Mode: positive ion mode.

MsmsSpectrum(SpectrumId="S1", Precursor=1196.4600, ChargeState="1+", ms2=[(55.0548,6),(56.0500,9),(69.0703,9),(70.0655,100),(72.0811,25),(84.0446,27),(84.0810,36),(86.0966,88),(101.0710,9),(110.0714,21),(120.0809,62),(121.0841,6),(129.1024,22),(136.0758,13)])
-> Small ions: 136.0758 C8H10NO+, 129.1024 C6H13N2O+, 120.0809 C8H10N+, 110.0714 C5H8N3+, 101.0710 C4H9N2O+, 86.0966 C5H12N+, 84.0810 C5H10N+, 84.0446 C4H6NO+, 72.0811 C4H10N+, 70.0655 C4H8N+, 69.0703 C5H9+, 56.0500 C3H6N+, 55.0548 C4H7+. Commonly read as 120.0809 (phenylalanine immonium), 110.0714 (histidine immonium), 86.0966 (leucine or isoleucine immonium), though other structures fit. No confident formula. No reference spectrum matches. Retention time: 270 s.

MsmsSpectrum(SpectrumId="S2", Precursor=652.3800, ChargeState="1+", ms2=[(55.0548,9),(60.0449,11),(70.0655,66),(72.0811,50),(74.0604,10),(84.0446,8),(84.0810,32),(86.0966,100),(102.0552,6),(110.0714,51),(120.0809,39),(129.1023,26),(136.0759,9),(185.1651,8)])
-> Small ions: 136.0759 C8H10NO+, 129.1023 C6H13N2O+, 120.0809 C8H10N+, 110.0714 C5H8N3+, 102.0552 C4H8NO2+, 86.0966 C5H12N+, 84.0810 C5H10N+, 84.0446 C4H6NO+, 74.0604 C3H8NO+, 72.0811 C4H10N+, 70.0655 C4H8N+, 60.0449 C2H6NO+, 55.0548 C4H7+. Commonly read as 120.0809 (phenylalanine immonium), 110.0714 (histidine immonium), 86.0966 (leucine or isoleucine immonium), though other structures fit. Ranked ion formulas (unconfirmed): C33H54N3O10+ (score 0.17, explains 97%). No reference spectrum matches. Retention time: 272 s.

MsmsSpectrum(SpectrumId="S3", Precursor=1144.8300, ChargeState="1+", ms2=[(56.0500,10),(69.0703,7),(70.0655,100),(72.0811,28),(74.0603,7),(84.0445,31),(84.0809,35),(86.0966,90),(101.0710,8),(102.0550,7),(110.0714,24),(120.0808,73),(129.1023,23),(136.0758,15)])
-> Small ions: 136.0758 C8H10NO+, 129.1023 C6H13N2O+, 120.0808 C8H10N+, 110.0714 C5H8N3+, 102.0550 C4H8NO2+, 101.0710 C4H9N2O+, 86.0966 C5H12N+, 84.0809 C5H10N+, 84.0445 C4H6NO+, 74.0603 C3H8NO+, 72.0811 C4H10N+, 70.0655 C4H8N+, 69.0703 C5H9+, 56.0500 C3H6N+. Commonly read as 120.0808 (phenylalanine immonium), 110.0714 (histidine immonium), 86.0966 (leucine or isoleucine immonium), though other structures fit. No confident formula. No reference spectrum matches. Retention time: 267 s.

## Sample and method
Organism or sample type: Mus musculus
Mass spectrometer: Q Exactive
Study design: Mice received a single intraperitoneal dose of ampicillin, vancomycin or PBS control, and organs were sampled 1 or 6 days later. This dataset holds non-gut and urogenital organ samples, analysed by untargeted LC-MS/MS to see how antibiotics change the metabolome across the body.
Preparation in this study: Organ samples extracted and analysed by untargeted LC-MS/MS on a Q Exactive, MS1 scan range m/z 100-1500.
Sex: female
Material: blood
Dataset: ABX 3D Mouse Plates 22-28
Accession: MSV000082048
